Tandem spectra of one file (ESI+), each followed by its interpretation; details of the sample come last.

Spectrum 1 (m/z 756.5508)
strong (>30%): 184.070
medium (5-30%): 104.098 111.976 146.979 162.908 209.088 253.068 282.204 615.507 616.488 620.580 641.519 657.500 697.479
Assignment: Ion formula probably C42H79NO8P+. RT 10.8 min.

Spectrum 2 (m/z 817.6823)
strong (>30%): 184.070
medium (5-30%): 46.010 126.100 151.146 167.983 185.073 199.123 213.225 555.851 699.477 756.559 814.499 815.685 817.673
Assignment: Ion formula probably C46H94N2O7P+. A better scan would help confirm this. RT 10.4 min.

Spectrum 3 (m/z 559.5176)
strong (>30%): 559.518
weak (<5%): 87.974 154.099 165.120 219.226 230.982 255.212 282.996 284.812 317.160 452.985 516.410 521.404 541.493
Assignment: Ion formula probably C34H68N2NaO2+. Another ion of the same compound would help confirm this. RT 10.6 min.

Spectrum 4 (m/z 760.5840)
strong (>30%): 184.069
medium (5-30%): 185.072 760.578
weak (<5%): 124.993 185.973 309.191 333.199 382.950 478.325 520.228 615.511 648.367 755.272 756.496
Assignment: Ion formula C42H83NO8P+; adduct and structure open. RT 10.8 min.

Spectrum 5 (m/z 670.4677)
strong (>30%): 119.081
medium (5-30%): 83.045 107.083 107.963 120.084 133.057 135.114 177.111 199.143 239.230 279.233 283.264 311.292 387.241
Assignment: Ion formula probably C40H64NO7+. The call may need more than this one scan. Much of the strong signal is not assigned to this ion. RT 10.6 min.

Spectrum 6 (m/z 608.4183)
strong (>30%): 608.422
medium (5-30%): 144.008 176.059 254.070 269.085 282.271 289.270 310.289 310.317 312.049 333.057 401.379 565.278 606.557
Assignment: Ion formula probably C36H60NNaO3P+. Another ion of the same compound would help confirm this. RT 11.7 min.

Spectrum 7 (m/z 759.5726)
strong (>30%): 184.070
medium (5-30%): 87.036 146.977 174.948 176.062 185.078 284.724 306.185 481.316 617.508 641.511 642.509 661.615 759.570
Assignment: Ion formula probably C42H81NO8P+. The selected precursor is its M+1 isotope peak. RT 10.9 min.

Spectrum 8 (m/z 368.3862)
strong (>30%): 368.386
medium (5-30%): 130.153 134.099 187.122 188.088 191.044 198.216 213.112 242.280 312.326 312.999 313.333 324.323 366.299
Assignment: Ion formula probably C24H50NO+. A better scan would help confirm this. RT 11.0 min.

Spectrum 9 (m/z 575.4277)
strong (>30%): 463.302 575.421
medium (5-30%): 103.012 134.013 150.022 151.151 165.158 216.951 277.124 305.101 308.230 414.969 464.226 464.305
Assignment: Ion formula probably C33H60NaO6+. A better scan would help confirm this. RT 11.7 min.

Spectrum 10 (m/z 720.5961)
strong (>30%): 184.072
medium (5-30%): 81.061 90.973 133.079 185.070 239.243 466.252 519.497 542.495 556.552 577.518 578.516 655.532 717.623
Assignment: Tentatively the lipid PC O-32:0 (C40H82NO7P, [M+H]+). A better scan would help confirm this. Confidence 0.53. RT 10.8 min.
Peak formulas, by exact mass: 577.518 C37H69O4+

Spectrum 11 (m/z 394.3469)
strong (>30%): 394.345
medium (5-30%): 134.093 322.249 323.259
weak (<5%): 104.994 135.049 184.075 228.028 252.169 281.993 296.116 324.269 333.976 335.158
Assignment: Ion formula probably C28H44N+. RT 10.6 min.

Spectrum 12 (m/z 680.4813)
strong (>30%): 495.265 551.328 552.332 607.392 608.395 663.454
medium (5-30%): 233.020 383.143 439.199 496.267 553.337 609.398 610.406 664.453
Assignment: Likely Tris(2,4-di-tert-butylphenyl)phosphate, CC(C)(C)c1ccc(OP(=O)(Oc2ccc(C(C)(C)C)cc2C(C)(C)C)Oc2ccc(C(C)(C)C)cc2C(C)(C)C)c(C(C)(C)C)c1 (C42H63O4P, [M+NH4]+). Confidence 0.78. RT 12.9 min.
Peak formulas, by exact mass: 663.454 C42H64O4P+ | 607.392 C38H56O4P+ | 551.328 C34H48O4P+ | 495.265 C30H40O4P+ | 439.199 C26H32O4P+
Ranked candidates for C42H63O4P [M+NH4]+: Tris(2,4-di-tert-butylphenyl)phosphate, CC(C)(C)c1ccc(OP(=O)(Oc2ccc(C(C)(C)C)cc2C(C)(C)C)Oc2ccc(C(C)(C)C)cc2C(C)(C)C)c(C(C)(C)C)c1: 0.78 | something else: 0.22

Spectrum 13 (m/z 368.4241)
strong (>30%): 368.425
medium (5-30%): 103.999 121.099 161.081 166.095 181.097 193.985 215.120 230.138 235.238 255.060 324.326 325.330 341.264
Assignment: Ion formula probably C25H54N+. A better scan would help confirm this. Much of the strong signal is not assigned to this ion. RT 11.6 min.

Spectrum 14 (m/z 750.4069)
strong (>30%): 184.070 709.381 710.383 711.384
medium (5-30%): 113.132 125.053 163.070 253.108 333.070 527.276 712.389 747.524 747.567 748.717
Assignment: By mass alone: 113.132 C8H17+. RT 11.1 min.

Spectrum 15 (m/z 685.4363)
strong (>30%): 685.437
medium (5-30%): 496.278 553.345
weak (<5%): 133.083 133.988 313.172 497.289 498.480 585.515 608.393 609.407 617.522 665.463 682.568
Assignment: Ion formula C42H63NaO4P+; adduct and structure open. Another ion of the same compound would help confirm this. RT 12.9 min.

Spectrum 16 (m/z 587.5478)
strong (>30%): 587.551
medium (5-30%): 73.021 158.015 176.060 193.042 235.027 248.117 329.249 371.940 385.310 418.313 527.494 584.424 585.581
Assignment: Ion formula probably C36H72N2NaO2+. Another ion of the same compound would help confirm this. RT 11.0 min.

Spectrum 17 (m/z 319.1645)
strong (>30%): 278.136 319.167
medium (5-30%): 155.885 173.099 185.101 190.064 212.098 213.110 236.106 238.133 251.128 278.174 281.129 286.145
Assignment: Ion formula probably C20H24NaO2+. Another ion of the same compound would help confirm this. Much of the strong signal is not assigned to this ion. RT 12.3 min.

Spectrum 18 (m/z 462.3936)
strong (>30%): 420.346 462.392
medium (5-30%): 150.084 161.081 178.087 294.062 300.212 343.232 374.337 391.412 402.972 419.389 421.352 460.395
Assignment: Ion formula probably C27H53NNaO3+. Another ion of the same compound would help confirm this. RT 10.5 min.

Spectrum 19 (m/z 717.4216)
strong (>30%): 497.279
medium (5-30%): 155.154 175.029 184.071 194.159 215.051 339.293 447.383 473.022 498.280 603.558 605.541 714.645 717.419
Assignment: By mass alone: 155.154 C9H19N2+. RT 11.2 min.

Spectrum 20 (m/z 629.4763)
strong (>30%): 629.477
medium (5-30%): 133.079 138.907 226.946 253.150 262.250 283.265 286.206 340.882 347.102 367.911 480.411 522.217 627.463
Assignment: Ion formula probably C37H66NaO6+. Another ion of the same compound would help confirm this. RT 11.2 min.

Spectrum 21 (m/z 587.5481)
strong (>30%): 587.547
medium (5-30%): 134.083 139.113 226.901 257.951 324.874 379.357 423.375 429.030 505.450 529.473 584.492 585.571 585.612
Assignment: Ion formula probably C36H72N2NaO2+. Another ion of the same compound would help confirm this. RT 11.5 min.

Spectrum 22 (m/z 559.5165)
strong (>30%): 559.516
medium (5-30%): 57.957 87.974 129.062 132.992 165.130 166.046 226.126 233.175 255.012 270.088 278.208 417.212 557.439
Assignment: Ion formula probably C34H68N2NaO2+. Another ion of the same compound would help confirm this. Much of the strong signal is not assigned to this ion. RT 11.1 min.

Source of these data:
Study organism: Homo sapiens
Mass spectrometer: maXis
Preparation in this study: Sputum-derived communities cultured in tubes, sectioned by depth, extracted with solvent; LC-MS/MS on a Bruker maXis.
This injection: material: sputum culture section
Study: 3D WinCF Tubes
Keywords: cystic fibrosis
